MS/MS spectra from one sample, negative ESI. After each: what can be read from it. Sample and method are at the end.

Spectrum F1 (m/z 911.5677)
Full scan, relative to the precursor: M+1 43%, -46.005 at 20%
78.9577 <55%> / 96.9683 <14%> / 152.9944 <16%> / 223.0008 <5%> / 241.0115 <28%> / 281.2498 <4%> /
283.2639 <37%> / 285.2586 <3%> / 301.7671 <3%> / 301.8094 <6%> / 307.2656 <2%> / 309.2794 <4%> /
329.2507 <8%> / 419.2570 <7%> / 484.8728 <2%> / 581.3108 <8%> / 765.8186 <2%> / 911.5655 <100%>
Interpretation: Composition C49H84O13P-; not identified further. tR 310 s. CE 40.

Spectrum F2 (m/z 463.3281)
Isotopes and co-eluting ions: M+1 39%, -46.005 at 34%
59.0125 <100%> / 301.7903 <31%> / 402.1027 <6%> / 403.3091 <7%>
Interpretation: Tentative composition C24H47O8-. A better scan would help confirm this. tR 317 s. CE 40.

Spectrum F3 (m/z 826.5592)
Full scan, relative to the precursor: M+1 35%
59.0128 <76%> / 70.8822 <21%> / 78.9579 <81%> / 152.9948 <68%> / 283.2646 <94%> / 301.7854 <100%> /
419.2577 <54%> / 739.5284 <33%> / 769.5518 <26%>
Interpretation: Tentative composition C45H81NO10P-. tR 325 s. CE 40.

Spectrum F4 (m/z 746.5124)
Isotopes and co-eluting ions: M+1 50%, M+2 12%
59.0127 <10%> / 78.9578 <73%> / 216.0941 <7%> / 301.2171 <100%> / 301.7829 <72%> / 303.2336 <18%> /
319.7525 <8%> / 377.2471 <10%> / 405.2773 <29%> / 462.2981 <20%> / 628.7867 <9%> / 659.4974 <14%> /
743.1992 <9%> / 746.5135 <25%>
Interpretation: C43H73NO7P-; most likely C43H74NO7P as [M-H]-. No structure assigned. Class: Glycerophospholipids. Estimated probability 0.87. tR 323 s. CE 40.
Assigned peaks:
  301.2171: C20H29O2-
  377.2471: C26H33O2-
  405.2773: C21H42O5P-
  462.2981: C23H45NO6P-
  746.5135: C43H73NO7P- precursor

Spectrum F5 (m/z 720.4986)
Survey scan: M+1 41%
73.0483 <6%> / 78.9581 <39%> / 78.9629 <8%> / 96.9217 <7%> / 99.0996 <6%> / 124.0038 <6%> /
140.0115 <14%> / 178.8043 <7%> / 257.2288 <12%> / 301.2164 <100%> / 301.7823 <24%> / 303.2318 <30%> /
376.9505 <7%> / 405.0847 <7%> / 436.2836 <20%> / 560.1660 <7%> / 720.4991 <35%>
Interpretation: C41H71NO7P-; most likely C41H72NO7P as [M-H]-. No structure assigned. Class: Glycerophospholipids. A better scan would help confirm this. Estimated probability 0.93. tR 314 s. CE 40.
Assigned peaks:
  78.9581: O3P-
  140.0115: C2H7NO4P-
  301.2164: C20H29O2-
  303.2318: C20H31O2-
  436.2836: C21H43NO6P-
  720.4991: C41H71NO7P- precursor

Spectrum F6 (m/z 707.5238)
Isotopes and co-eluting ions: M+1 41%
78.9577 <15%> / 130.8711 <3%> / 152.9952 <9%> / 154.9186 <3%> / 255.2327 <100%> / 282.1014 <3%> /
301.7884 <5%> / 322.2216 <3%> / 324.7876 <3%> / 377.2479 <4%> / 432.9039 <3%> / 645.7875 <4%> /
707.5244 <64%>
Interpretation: Tentative composition C38H76O9P-. tR 312 s. CE 40.
Assigned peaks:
  152.9952: C3H6O5P-
  255.2327: C16H31O2-
  377.2479: C26H33O2-
  707.5244: C38H76O9P- precursor

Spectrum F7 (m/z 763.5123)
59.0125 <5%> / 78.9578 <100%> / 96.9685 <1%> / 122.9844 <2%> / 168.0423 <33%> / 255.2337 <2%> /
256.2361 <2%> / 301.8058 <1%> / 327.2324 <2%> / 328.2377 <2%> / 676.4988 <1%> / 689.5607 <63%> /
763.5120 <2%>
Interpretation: Tentative composition C43H73NO8P-. What was isolated is the M+1 isotope of that ion. The spectrum may be mixed. tR 317 s. CE 40.

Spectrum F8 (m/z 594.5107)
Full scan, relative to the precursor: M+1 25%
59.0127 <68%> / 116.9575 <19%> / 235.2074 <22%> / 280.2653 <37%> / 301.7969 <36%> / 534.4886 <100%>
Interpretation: A weak lead: Cer 34:2;O2, C34H65NO3, [M+CH3COO]-. tR 325 s. CE 40.

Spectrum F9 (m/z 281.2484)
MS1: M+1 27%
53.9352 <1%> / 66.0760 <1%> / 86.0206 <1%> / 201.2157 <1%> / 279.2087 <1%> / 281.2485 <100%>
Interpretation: Tentative composition C18H33O2-. A better scan would help confirm this. tR 325 s. CE 40.

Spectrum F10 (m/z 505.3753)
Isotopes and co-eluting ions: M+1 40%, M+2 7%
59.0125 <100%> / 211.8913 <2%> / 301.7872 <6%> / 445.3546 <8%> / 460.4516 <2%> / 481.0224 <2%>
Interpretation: Tentative composition C27H53O8-. A better scan would help confirm this. tR 318 s. CE 40.

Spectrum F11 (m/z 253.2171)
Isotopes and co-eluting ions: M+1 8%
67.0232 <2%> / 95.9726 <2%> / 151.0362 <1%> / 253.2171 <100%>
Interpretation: Tentative composition C16H29O2-. A better scan would help confirm this. tR 322 s. CE 40.

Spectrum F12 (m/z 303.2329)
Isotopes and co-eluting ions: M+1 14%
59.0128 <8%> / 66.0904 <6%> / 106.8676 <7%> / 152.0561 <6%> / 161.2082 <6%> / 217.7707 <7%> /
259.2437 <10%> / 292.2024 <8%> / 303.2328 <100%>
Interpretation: Composition C20H31O2-; not identified further. A better scan would help confirm this. tR 326 s. CE 40.

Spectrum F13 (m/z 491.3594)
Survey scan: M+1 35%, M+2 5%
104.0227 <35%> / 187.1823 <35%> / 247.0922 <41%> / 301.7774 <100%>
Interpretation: Tentative composition C26H51O8-. A better scan would help confirm this. Much of the strong signal is not assigned to this ion. tR 321 s. CE 40.

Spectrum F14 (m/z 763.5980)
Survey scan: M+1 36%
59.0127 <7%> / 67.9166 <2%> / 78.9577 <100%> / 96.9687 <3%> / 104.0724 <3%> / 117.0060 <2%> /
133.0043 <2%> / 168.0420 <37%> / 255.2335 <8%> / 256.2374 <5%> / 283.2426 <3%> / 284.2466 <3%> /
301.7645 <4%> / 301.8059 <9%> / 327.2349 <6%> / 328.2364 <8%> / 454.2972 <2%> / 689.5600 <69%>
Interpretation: Composition C41H84N2O8P-; not identified further. Class: Sphingolipids. Estimated probability 1.00. tR 315 s. CE 40.
Assigned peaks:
  168.0420: C4H11NO4P-
  255.2335: C16H31O2-
  689.5600: C38H78N2O6P- loss of C3H6O2

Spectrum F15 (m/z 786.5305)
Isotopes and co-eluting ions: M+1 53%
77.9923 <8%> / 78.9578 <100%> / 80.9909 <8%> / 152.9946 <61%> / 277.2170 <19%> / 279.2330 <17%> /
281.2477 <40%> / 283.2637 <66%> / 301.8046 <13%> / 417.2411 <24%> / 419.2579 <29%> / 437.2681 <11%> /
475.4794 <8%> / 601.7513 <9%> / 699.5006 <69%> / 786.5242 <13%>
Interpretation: Composition C42H77NO10P-; not identified further. tR 324 s. CE 40.

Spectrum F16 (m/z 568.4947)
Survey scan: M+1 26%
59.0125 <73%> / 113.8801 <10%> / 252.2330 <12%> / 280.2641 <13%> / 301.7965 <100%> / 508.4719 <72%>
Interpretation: Composition C34H66NO5-; not identified further. A better scan would help confirm this. tR 318 s. CE 40.

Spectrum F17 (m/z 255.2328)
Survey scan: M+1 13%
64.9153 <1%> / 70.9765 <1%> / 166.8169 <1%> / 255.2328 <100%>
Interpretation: Tentative composition C16H31O2-. A better scan would help confirm this. tR 321 s. CE 40.

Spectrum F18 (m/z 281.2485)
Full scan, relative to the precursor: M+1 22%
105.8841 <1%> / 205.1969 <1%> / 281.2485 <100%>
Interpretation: Tentative composition C18H33O2-. A better scan would help confirm this. Estimated probability 0.88. tR 321 s. CE 40.
Assigned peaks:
  205.1969: C15H25- loss of C3H8O2
  281.2485: C18H33O2- precursor

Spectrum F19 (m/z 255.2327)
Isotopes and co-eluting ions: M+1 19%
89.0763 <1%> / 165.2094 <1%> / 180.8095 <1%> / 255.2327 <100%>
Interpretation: Tentative composition C16H31O2-. A better scan would help confirm this. tR 312 s. CE 40.

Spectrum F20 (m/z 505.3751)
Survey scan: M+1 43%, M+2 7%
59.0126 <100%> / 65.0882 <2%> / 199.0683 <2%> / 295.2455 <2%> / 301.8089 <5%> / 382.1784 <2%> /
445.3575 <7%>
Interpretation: Tentative composition C27H53O8-. A better scan would help confirm this. tR 313 s. CE 40.

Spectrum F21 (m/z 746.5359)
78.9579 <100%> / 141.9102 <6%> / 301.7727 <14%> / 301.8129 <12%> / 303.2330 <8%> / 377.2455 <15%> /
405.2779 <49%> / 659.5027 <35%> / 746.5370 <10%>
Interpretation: Composition C40H77NO9P-; not identified further. tR 313 s. CE 40.

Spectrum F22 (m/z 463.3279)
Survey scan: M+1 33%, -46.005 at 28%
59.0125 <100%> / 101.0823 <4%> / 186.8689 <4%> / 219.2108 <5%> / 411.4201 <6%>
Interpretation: Tentative composition C24H47O8-. tR 323 s. CE 40.

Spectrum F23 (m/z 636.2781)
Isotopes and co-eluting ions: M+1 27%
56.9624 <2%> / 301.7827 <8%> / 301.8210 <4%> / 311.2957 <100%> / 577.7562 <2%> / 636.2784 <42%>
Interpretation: Candidate ion formulas, none certain: C30H42N3O12- (57% of fragment height). tR 324 s. CE 40.

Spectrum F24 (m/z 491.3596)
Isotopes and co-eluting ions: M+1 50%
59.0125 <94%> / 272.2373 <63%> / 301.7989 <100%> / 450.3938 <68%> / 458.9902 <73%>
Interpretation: Tentative composition C26H51O8-. A better scan would help confirm this. Much of the strong signal is not assigned to this ion. tR 311 s. CE 40.

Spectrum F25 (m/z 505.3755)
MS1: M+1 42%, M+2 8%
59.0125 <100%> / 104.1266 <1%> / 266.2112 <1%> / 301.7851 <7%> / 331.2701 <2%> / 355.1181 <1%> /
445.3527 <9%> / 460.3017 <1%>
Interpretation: Tentative composition C27H53O8-. A better scan would help confirm this. tR 322 s. CE 40.

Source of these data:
Organism or sample type: Homo sapiens; Rickettsia parkeri
Instrument: Thermo Q Exactive HF hybrid Orbitrap
Run details: time: 4 days; treatment: Rickettsia parkeri infection; material: A549 cells; strain: A549
Project: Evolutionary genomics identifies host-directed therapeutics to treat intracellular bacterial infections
